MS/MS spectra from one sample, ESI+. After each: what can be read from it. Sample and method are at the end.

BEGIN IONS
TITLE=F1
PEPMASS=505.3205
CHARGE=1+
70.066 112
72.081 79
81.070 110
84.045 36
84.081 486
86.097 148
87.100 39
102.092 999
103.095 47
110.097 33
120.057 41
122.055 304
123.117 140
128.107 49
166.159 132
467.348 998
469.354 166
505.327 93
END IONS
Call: Small ions: 166.159 C11H20N+, 123.117 C9H15+, 102.092 C5H12NO+, 86.097 C5H12N+, 84.081 C5H10N+, 81.070 C6H9+. Often a marker: 84.081 (lysine or pipecolate immonium); isomers are possible. RT = 7.7 min

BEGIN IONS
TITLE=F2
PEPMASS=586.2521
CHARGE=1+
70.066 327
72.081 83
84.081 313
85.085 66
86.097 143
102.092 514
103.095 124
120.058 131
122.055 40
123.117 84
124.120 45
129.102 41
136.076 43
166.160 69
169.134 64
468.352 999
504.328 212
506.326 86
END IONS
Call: Small ions: 169.134 C9H17N2O+, 166.160 C11H20N+, 123.117 C9H15+, 102.092 C5H12NO+, 86.097 C5H12N+, 84.081 C5H10N+, 72.081 C4H10N+. Often a marker: 84.081 (lysine or pipecolate immonium); isomers are possible. RT = 7.7 min

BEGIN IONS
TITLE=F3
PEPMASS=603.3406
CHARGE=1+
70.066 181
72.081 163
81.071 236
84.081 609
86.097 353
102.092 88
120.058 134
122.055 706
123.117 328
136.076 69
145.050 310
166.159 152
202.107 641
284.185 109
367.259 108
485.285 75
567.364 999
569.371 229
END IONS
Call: Small ions: 166.159 C11H20N+, 145.050 C6H9O4+, 136.076 C8H10NO+, 123.117 C9H15+, 102.092 C5H12NO+, 86.097 C5H12N+, 84.081 C5H10N+, 81.071 C6H9+, 72.081 C4H10N+. Often a marker: 86.097 (leucine or isoleucine immonium), 84.081 (lysine or pipecolate immonium); isomers are possible. RT = 7.8 min

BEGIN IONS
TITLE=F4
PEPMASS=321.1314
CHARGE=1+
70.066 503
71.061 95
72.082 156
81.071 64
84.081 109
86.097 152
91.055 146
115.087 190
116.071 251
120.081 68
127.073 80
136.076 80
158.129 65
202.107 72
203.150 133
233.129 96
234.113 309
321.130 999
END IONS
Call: Small ions: 158.129 C7H16N3O+, 136.076 C8H10NO+, 120.081 C8H10N+, 116.071 C5H10NO2+, 115.087 C5H11N2O+, 91.055 C7H7+, 86.097 C5H12N+, 84.081 C5H10N+, 81.071 C6H9+. Often a marker: 136.076 (tyrosine immonium), 91.055 (benzyl or tropylium), 86.097 (leucine or isoleucine immonium); isomers are possible. RT = 7.9 min

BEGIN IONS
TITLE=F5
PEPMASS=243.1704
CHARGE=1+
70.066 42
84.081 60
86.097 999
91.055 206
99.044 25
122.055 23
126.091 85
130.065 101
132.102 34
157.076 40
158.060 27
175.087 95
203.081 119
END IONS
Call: Ion C12H23N2O3+, likely [M+H]+ of C12H22N2O3; structure open. (p = 0.84). RT = 7.9 min.
Peak formulas, by exact mass: 130.065 = C9H8N+ | 126.091 = C7H12NO+ | 91.055 = C7H7+ | 86.097 = C5H12N+ | 84.081 = C5H10N+ | 70.066 = C4H8N+

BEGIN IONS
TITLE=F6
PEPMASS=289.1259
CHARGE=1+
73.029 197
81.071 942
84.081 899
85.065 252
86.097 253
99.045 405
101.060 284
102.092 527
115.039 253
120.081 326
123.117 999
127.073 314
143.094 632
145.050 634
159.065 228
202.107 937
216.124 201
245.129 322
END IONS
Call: Precursor loses C6H10O5 to 127.073. Small ions: 123.117 C9H15+, 120.081 C8H10N+, 102.092 C5H12NO+, 101.060 C5H9O2+, 99.045 C5H7O2+, 86.097 C5H12N+, 85.065 C5H9O+, 84.081 C5H10N+, 81.071 C6H9+. Often a marker: 120.081 (phenylalanine immonium), 86.097 (leucine or isoleucine immonium), 84.081 (lysine or pipecolate immonium); isomers are possible. RT = 8.1 min

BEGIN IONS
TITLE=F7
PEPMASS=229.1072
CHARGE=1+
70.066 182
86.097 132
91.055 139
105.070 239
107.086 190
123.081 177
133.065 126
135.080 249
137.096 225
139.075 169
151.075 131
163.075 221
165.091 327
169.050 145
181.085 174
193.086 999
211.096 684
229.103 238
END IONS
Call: Precursor loses 2 H2O to 193.086, CH2O2 + H2O to 165.091. Small ions: 137.096 C9H13O+, 135.080 C9H11O+, 123.081 C8H11O+, 107.086 C8H11+, 105.070 C8H9+, 91.055 C7H7+, 86.097 C5H12N+. RT = 8.3 min

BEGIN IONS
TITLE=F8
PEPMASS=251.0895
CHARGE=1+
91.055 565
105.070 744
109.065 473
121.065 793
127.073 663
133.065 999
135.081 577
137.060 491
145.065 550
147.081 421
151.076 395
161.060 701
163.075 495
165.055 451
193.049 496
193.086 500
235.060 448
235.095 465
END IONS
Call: Ion C11H16NaO5+, likely [M+Na]+ of C11H16O5; structure open. Another ion of the same compound would help confirm this. (p = 0.87). RT = 8.3 min.
Peak formulas, by exact mass: 193.086 = C11H13O3+ | 165.055 = C9H9O3+ | 163.075 = C10H11O2+ | 161.060 = C10H9O2+ | 151.076 = C9H11O2+ | 147.081 = C10H11O+ | 145.065 = C10H9O+ | 137.060 = C8H9O2+ | 135.081 = C9H11O+ | 133.065 = C9H9O+ | 127.073 = C5H12NaO2+ | 121.065 = C8H9O+ | 109.065 = C7H9O+ | 105.070 = C8H9+ | 91.055 = C7H7+

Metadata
Study organism: Streptomyces
Acquired on: Q Exactive
Extract: methanol
Dataset: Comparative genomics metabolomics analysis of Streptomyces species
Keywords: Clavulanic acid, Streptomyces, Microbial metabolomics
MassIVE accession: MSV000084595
